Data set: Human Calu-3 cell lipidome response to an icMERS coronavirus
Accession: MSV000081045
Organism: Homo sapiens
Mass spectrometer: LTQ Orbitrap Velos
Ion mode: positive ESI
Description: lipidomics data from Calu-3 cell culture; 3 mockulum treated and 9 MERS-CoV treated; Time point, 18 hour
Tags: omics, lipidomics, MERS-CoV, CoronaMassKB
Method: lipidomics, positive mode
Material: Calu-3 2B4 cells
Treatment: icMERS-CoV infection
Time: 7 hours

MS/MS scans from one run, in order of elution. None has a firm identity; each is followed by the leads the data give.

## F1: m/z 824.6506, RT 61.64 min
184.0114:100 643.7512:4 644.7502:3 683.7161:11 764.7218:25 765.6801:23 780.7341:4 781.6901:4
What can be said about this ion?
The ion is C48H91NO7P+. A better scan would help confirm this.

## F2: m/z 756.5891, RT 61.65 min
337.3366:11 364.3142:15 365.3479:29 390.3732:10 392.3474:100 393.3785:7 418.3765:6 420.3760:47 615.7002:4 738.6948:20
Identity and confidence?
Ion formula probably C43H83NO7P+. A better scan would help confirm this.

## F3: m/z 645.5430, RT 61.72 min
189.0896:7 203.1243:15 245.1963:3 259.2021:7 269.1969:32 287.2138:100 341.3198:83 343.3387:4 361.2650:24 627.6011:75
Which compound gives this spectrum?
Ion formula probably C41H73O5+. A better scan would help confirm this. Much of the strong signal is not assigned to this ion.

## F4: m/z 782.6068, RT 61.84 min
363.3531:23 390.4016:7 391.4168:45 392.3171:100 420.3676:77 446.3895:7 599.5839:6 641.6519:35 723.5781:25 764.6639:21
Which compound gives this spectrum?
Ion formula probably C45H85NO7P+. A better scan would help confirm this.

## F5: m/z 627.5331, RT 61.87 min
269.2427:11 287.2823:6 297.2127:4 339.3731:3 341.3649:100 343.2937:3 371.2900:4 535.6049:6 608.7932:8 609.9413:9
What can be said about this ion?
The ion is C41H71O4+. A better scan would help confirm this. Much of the strong signal is not assigned to this ion.

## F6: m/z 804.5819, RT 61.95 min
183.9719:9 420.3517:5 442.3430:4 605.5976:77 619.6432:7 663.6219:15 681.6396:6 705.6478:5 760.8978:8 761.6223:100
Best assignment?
Ion formula probably C45H84NNaO7P+. A better scan would help confirm this. Much of the strong signal is not assigned to this ion.

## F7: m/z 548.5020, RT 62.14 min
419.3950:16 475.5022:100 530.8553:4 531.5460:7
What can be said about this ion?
The ion is C35H66NO3+. A better scan would help confirm this. Much of the strong signal is not assigned to this ion.

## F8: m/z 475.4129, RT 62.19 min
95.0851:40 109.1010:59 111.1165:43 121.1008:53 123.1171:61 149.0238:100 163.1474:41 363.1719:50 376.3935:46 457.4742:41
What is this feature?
The ion is C31H55O3+.

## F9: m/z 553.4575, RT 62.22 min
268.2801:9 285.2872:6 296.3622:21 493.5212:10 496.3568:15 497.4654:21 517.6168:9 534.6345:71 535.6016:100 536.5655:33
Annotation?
The ion is C35H62NaO3+. Another ion of the same compound would help confirm this.

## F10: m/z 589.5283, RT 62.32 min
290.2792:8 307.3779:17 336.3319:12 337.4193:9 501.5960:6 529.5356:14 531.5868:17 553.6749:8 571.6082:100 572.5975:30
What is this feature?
Reads as inorganic or metal-containing ion.

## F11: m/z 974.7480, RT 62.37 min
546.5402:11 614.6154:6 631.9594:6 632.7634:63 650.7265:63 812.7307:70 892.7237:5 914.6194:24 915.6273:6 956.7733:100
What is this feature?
Ion formula probably C54H104NO13+. A better scan would help confirm this.

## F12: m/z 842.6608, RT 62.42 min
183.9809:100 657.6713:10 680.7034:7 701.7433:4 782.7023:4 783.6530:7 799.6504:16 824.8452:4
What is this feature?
Ion formula probably C48H93NO8P+. A better scan would help confirm this.

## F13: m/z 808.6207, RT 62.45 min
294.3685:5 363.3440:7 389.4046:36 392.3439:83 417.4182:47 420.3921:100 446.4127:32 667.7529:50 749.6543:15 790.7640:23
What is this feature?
The ion is C47H87NO7P+. A better scan would help confirm this.

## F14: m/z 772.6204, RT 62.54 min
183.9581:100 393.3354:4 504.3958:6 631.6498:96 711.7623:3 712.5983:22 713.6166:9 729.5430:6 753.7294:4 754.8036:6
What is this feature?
Ion formula probably C44H87NO7P+.

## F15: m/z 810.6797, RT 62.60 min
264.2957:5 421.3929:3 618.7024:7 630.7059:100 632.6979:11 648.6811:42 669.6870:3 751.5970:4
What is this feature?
The ion is C48H92NO8+. Likely class: Sphingolipids. A better scan would help confirm this.

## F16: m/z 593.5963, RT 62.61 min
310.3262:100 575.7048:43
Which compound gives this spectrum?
The ion is C38H77N2O2+. A better scan would help confirm this. Much of the strong signal is not assigned to this ion.

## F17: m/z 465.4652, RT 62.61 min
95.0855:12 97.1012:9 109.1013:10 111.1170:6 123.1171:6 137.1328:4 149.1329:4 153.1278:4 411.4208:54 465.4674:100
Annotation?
Ion formula probably C31H61O2+. Another ion of the same compound would help confirm this.
Fragment ions: 95.0855: C7H11+; 97.1012: C7H13+; 109.1013: C8H13+; 111.1170: C8H15+; 123.1171: C9H15+; 137.1328: C10H17+; 149.1329: C11H17+; 153.1278: C10H17O+; 411.4208: C27H55O2+ (loss of C4H6); 465.4674: C31H61O2+ precursor

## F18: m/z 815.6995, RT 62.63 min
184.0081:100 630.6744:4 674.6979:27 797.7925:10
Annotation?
Ion formula probably C47H96N2O6P+.

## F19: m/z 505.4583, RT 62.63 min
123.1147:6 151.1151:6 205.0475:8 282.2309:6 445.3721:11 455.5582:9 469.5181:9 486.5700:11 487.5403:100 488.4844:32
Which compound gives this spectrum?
Ion formula probably C31H62NaO3+. Another ion of the same compound would help confirm this.

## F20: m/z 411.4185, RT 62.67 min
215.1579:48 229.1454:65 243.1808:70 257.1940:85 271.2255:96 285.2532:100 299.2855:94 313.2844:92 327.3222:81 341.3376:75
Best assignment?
Ion formula probably C27H55O2+. A better scan would help confirm this. Much of the strong signal is not assigned to this ion.

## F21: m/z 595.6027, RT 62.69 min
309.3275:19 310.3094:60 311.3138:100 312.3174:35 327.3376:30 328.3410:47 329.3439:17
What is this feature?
Ion formula probably C38H77N2O2+. The selected precursor is its M+2 isotope peak.

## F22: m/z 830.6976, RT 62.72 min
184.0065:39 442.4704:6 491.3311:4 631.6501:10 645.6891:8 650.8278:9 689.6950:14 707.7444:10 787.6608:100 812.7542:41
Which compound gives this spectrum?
Ion formula probably C48H94NO9+. The selected precursor is its M+2 isotope peak.

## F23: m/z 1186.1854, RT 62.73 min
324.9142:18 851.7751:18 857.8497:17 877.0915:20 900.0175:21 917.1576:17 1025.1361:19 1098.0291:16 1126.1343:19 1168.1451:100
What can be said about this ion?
Ion formula probably C76H153N4O4+. Another ion of the same compound would help confirm this.

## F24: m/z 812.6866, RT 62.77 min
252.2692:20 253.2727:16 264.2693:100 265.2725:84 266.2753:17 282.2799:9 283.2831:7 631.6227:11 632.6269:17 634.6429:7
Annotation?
Ion formula probably C48H95NO6P+. Another ion of the same compound would help confirm this.
Fragment ions: 252.2692: C17H34N+; 264.2693: C18H34N+; 282.2799: C18H36NO+

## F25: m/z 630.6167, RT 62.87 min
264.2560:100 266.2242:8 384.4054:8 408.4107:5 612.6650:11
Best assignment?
The ion is C42H80NO2+. A better scan would help confirm this. Much of the strong signal is not assigned to this ion.

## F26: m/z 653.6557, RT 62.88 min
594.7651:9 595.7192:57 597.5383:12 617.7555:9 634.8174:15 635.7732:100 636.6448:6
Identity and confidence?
Reads as inorganic or metal-containing ion.

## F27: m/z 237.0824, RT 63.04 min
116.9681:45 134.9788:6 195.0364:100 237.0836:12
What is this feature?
Likely calcium adduct ion: CaC8H21O3S+.

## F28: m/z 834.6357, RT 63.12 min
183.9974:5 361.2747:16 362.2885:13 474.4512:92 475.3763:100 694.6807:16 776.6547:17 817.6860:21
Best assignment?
Ion formula probably C49H89NO7P+.

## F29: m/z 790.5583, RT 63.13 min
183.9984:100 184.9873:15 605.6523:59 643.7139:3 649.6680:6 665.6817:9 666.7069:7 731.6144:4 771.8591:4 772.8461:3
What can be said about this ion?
Ion formula probably C42H81NO10P+. A better scan would help confirm this.

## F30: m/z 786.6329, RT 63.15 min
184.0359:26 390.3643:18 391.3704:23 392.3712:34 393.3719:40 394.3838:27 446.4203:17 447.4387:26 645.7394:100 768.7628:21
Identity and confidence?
Ion formula probably C45H89NO7P+. A better scan would help confirm this.
